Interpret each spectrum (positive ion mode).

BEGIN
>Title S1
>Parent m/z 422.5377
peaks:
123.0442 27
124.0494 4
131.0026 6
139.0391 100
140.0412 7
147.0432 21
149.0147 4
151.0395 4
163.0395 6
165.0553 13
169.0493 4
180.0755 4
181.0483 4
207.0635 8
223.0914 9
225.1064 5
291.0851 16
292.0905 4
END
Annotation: Fragments with one fitting formula: 139.0391 C7H7O3+. No confident formula. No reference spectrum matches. tR 1.4 min.

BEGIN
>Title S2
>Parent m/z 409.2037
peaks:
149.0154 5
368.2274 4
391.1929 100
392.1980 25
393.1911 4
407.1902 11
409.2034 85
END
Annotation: Losses from the precursor: H2O to 391.1929. Tentative formulas, best first: C25H30ClN2O+ (49% of fragment height). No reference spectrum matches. tR 2.7 min.

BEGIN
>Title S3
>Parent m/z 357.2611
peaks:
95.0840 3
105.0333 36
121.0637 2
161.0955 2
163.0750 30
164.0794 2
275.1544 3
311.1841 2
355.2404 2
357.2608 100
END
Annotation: No confident formula. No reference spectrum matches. tR 6.5 min.

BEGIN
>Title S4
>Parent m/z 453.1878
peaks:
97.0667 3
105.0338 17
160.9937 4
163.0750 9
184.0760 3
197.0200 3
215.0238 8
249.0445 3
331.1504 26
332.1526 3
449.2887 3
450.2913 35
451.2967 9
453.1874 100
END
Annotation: Ion formula probably C24H30NaO7+. tR 6.6 min.

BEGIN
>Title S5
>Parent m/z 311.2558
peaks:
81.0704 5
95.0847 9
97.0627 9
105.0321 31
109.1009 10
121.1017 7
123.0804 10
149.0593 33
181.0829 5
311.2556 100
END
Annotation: Fragments with one fitting formula: 109.1009 C8H13+, 81.0704 C6H9+. No confident formula. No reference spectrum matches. tR 7.3 min.

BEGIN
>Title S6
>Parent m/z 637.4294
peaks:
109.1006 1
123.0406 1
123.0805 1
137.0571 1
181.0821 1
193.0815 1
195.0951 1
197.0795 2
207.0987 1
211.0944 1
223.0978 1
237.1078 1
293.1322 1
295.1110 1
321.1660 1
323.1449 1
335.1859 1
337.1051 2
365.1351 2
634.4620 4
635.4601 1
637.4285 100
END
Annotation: Fragments with one fitting formula: 123.0805 C8H11O+, 109.1006 C8H13+. No confident formula. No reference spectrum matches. tR 7.7 min.

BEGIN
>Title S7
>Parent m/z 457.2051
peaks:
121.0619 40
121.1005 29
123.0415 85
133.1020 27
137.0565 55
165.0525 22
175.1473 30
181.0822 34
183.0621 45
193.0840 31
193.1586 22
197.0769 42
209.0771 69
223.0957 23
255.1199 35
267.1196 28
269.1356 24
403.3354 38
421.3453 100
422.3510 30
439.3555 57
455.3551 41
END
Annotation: Fragments with one fitting formula: 121.1005 C9H13+. No confident formula. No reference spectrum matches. tR 8.0 min.

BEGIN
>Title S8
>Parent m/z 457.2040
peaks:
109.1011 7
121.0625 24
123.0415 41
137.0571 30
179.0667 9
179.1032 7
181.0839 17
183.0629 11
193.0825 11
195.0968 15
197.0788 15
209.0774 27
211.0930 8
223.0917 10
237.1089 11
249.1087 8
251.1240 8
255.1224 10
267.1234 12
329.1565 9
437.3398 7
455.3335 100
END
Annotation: Ion formula probably C20H34NaO10+. The call may need more than this one scan. (p = 0.50). tR 8.3 min.
Peak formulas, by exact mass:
- 329.1565 = C14H26NaO7+
- 267.1234 = C14H19O5+
- 255.1224 = C13H19O5+
- 249.1087 = C12H18NaO4+
- 237.1089 = C11H18NaO4+
- 211.0930 = C9H16NaO4+
- 209.0774 = C9H14NaO4+
- 197.0788 = C8H14NaO4+
- 193.0825 = C9H14NaO3+
- 183.0629 = C7H12NaO4+
- 181.0839 = C8H14NaO3+
- 179.1032 = C9H16NaO2+
- 137.0571 = C6H10NaO2+
- 121.0625 = C6H10NaO+
- 109.1011 = C8H13+

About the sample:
Sample origin: Homo sapiens
Mass spectrometer: maXis
Run details: method: C18 RP-UHPLC, positive mode, Bruker maXis; material: infant stool; clinical group: preterm infant
Project: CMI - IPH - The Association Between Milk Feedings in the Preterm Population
